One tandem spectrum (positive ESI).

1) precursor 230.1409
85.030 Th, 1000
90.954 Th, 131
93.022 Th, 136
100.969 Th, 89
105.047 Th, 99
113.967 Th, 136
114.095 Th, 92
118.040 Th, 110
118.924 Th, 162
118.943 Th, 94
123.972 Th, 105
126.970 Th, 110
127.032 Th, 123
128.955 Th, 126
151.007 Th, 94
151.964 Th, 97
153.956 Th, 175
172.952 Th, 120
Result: Best ion formula, uncertain: C11H20NO4+. A better scan would help confirm this. Observed at 1.4 min.

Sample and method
Source: Mus musculus
Mass spectrometer: maXis
Health: uninfected control
Material: heart tissue
Data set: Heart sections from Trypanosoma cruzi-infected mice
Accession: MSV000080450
